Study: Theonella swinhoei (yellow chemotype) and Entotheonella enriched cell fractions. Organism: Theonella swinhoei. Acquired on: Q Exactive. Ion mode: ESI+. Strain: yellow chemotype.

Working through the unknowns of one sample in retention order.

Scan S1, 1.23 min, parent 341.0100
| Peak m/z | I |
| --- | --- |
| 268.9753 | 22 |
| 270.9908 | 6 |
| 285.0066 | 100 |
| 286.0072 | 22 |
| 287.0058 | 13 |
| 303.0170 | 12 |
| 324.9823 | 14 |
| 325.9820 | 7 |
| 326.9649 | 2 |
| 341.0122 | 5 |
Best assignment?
Reads as siloxane background ion. Estimated probability 0.95.

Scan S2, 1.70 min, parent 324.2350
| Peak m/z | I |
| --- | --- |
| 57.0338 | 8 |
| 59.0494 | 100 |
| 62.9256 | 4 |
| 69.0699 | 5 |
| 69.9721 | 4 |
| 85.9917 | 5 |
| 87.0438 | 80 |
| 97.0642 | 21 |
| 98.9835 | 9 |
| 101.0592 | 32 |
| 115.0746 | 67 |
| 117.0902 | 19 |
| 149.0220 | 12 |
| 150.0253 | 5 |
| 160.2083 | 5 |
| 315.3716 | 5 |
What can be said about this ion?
C15H34NO6+; most likely C15H30O6 as [M+NH4]+. No structure assigned. Estimated probability 0.75.
Peak assignments: 117.0902 = C6H13O2+; 115.0746 = C6H11O2+; 101.0592 = C5H9O2+; 97.0642 = C6H9O+; 87.0438 = C4H7O2+; 69.0699 = C5H9+; 59.0494 = C3H7O+; 57.0338 = C3H5O+

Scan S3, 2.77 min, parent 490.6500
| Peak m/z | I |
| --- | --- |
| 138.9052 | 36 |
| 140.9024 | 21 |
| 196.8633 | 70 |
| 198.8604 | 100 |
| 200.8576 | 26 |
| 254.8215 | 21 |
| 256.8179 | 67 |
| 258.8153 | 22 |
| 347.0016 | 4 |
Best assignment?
Reads as inorganic or metal-containing ion. Estimated probability 0.80.

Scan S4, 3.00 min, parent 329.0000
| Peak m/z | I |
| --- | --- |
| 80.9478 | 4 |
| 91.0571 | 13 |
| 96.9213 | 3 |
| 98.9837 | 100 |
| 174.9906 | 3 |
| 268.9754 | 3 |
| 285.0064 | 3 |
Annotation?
C10H14KN2O4S2+; most likely C10H14N2O4S2 as [M+K]+. No structure assigned. This scan alone may not settle the call. Estimated probability 0.93.
Peak assignments: 98.9837 = C2H4KO2+; 91.0571 = C4H11S+

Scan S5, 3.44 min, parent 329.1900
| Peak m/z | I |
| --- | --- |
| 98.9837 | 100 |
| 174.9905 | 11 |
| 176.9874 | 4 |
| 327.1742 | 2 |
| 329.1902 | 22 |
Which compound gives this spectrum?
Ion formula probably C15H30NaO6+. Another ion of the same compound would help confirm this. Estimated probability 0.50.

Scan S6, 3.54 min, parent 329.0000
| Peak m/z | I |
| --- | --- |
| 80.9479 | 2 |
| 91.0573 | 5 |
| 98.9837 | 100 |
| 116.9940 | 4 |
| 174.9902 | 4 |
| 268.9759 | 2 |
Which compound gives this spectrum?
C10H14KN2O4S2+; most likely C10H14N2O4S2 as [M+K]+. No structure assigned. Class: Benzene and substituted derivatives. This scan alone may not settle the call. Estimated probability 0.93.
Peak assignments: 116.9940 = C2H6KO3+; 98.9837 = C2H4KO2+; 91.0573 = C4H11S+

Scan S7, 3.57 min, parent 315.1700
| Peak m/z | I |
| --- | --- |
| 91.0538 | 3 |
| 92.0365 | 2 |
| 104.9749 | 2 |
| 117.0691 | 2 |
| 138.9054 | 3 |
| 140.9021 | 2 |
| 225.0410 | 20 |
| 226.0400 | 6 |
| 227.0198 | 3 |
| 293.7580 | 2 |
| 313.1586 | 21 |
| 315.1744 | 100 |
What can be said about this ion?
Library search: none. No formula scored well. Low-mass fragments fit 117.0691 C9H9+, 91.0538 C7H7+.

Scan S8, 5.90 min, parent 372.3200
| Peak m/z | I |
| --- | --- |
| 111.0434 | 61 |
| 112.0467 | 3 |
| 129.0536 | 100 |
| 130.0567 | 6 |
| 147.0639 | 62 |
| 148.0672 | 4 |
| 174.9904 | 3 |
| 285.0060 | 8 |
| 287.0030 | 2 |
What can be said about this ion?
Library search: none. No formula scored well. Low-mass fragments fit 129.0536 C6H9O3+, 111.0434 C6H7O2+.
